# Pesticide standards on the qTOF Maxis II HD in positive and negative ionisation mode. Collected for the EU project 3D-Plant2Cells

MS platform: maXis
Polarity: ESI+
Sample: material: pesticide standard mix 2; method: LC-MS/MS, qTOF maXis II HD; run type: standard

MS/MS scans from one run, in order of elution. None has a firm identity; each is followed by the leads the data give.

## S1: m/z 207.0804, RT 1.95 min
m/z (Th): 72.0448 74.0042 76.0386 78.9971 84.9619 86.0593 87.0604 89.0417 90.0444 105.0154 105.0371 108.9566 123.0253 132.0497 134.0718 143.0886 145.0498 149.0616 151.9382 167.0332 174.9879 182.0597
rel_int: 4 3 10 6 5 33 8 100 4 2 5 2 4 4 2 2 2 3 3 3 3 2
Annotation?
Tentatively Aldicarb sulfoxide, CNC(=O)ON=CC(C)(C)[S+](C)[O-] or a related isomer (C7H14N2O3S, [M+H]+).
Ranked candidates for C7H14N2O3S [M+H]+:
  Aldicarb sulfoxide, CNC(=O)ON=CC(C)(C)[S+](C)[O-] (41%)
  other (59%)

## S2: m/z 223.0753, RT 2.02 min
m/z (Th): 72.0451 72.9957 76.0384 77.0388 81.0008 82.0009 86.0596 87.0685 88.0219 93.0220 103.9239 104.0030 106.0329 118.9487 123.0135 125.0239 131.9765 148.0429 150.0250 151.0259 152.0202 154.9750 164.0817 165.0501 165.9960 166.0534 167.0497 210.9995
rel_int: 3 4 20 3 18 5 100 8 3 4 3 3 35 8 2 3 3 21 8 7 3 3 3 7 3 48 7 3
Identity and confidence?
Main product ions: 166.0534 C5H12NO3S+, 148.0429 C5H10NO2S+, 106.0329 C3H8NOS+, 86.0596 C4H8NO+. Likely Aldoxycarb, CNC(=O)ON=CC(C)(C)S(C)(=O)=O (C7H14N2O4S, [M+H]+).
Ranked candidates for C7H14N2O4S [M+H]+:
  Aldoxycarb, CNC(=O)ON=CC(C)(C)S(C)(=O)=O (89%)
  Butoxycarboxim, CNC(=O)ON=C(C)C(C)S(C)(=O)=O (5%)
  other (6%)

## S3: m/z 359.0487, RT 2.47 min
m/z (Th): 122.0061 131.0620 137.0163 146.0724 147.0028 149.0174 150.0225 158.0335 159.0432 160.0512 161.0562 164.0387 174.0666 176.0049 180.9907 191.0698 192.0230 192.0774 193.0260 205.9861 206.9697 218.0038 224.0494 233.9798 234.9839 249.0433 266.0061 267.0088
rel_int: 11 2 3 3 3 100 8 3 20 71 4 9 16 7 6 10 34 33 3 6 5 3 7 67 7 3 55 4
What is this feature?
Tentative formulas, best first: C12H15N4O5S2+, score 0.62. The first would be C12H14N4O5S2 as [M+H]+. Assuming C12H15N4O5S2+: fragments: 160.0512 C8H6N3O+, 149.0174 C7H5N2S+.

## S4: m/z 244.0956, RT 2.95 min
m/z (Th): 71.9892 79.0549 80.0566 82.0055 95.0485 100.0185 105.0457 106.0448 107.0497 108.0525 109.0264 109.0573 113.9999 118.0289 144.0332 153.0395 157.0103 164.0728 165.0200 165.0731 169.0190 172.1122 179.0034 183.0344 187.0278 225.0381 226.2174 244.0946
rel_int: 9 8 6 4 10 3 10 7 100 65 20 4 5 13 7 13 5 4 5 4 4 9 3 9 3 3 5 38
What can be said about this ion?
Small ions: 172.1122 C12H14N+, 107.0497 C7H7O+, 79.0549 C6H7+.

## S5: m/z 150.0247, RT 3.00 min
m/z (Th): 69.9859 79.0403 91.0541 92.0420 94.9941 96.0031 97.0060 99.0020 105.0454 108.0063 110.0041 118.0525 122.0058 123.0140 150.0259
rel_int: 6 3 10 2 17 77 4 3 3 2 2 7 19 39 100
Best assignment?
Neutral losses: HCN to 123.0140.

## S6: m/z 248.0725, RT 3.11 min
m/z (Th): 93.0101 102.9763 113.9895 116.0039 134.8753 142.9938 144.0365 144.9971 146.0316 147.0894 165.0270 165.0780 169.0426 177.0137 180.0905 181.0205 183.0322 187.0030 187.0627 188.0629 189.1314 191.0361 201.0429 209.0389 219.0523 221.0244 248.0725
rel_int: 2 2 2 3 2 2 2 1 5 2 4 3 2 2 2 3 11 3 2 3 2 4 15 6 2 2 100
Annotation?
Ion formula probably C11H15NNaO2S+. Another ion of the same compound would help confirm this.

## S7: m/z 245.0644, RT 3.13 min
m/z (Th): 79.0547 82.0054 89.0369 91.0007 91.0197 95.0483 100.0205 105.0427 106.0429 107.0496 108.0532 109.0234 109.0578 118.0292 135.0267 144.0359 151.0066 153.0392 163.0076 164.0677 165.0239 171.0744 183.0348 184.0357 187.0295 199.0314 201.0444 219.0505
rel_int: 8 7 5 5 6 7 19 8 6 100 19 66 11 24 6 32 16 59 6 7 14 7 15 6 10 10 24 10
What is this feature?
Small ions: 107.0496 C7H7O+, 79.0547 C6H7+.

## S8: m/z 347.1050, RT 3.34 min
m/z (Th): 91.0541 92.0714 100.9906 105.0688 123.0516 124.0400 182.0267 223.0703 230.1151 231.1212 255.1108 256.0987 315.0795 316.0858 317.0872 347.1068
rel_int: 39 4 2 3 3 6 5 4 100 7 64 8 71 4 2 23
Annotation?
Neutral losses: CH4O to 315.0795. Small ions: 124.0400 C6H6NO2+, 91.0541 C7H7+.

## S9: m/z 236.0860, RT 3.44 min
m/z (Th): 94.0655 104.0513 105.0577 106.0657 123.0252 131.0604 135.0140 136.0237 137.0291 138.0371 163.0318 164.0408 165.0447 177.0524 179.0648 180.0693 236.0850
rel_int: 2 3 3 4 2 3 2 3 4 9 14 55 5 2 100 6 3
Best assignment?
Ion C11H14N3OS+, likely [M+H]+ of C11H13N3OS; structure open.
Ranked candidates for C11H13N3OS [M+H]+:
  1,3-dimethyl-1-(5-methyl-1,3-benzothiazol-2-yl)urea, CNC(=O)N(C)c1nc2cc(C)ccc2s1 (10%)
  other (90%)

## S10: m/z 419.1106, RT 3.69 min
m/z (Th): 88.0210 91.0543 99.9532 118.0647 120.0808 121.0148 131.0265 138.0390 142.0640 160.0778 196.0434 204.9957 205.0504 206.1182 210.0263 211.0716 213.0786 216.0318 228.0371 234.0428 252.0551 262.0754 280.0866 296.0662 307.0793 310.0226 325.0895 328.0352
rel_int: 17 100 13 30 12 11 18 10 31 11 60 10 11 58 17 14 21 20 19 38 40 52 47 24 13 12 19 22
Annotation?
Neutral losses: C8H13NO5 to 216.0318. Small ions: 120.0808 C8H10N+, 91.0543 C7H7+.

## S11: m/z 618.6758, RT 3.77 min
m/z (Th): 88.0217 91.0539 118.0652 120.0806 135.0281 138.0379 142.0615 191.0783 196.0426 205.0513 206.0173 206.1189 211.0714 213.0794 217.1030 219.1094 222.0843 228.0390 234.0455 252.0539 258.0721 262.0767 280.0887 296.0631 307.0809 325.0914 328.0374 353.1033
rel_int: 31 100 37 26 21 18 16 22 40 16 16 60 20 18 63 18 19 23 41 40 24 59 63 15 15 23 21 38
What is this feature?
Small ions: 142.0615 C5H8N3O2+, 118.0652 C8H8N+.

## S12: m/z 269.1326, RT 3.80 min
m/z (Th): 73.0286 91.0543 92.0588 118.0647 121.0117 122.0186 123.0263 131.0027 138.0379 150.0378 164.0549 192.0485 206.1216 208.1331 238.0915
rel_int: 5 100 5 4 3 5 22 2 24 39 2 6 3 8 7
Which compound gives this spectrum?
Tentative formulas, best first: C13H21N2O2S+, score 0.71. The first would be C13H20N2O2S as [M+H]+. Small ions: 91.0543 C7H7+, 73.0286 C3H5O2+.

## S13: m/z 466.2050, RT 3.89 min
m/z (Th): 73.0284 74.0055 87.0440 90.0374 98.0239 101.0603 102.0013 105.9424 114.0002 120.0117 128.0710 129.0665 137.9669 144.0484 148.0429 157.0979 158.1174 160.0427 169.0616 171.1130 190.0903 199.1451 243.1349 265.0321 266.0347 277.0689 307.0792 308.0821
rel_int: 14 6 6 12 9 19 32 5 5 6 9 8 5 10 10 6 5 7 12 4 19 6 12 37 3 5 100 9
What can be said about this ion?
Small ions: 169.0616 C7H9N2O3+, 101.0603 C5H9O2+, 73.0284 C3H5O2+.

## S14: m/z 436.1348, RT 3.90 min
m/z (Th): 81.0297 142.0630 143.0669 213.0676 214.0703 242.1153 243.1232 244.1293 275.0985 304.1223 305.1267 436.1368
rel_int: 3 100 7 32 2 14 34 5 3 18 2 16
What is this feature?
Tentative formulas, best first: C18H27N3NaO4S2+, score 0.15.

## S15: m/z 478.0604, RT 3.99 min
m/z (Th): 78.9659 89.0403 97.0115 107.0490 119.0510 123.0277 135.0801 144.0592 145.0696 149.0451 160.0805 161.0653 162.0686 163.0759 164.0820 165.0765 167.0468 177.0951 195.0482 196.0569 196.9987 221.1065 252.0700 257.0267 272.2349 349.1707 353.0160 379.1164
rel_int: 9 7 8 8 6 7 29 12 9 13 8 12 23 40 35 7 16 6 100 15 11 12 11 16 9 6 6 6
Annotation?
Small ions: 165.0765 C6H13O5+, 164.0820 C8H10N3O+, 149.0451 C5H9O5+.

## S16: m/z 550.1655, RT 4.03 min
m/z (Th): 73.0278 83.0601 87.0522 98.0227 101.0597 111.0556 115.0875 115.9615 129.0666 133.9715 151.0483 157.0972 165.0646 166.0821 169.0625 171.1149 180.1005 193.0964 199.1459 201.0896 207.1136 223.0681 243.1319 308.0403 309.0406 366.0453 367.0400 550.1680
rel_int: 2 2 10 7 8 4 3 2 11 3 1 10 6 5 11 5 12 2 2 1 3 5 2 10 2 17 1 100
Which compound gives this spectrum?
Small ions: 157.0972 C7H13N2O2+, 129.0666 C5H9N2O2+, 101.0597 C5H9O2+.

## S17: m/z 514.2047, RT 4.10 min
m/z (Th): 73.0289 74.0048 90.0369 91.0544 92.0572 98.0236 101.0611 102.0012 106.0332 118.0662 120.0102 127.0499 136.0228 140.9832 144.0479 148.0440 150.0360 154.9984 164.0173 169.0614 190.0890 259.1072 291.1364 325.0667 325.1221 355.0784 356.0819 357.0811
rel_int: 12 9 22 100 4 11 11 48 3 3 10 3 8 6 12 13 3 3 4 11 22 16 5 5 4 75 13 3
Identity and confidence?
Small ions: 169.0614 C7H9N2O3+, 91.0544 C7H7+, 73.0289 C3H5O2+.

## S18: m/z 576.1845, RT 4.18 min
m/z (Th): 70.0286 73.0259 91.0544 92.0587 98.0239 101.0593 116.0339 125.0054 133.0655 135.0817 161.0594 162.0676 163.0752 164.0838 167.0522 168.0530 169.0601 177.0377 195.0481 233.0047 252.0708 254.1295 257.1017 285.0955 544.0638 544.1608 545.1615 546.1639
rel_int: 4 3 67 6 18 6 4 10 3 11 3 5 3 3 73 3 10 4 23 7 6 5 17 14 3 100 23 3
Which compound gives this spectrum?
Small ions: 98.0239 C4H4NO2+, 91.0544 C7H7+.

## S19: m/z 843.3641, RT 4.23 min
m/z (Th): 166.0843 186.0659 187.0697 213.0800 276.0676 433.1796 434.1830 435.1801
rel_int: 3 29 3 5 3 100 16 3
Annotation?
Tentatively benfuracarb, CCOC(=O)CCN(SN(C)C(=O)Oc1cccc2c1OC(C)(C)C2)C(C)C (C20H30N2O5S, [2M+Na]+). Another ion of the same compound would help confirm this.
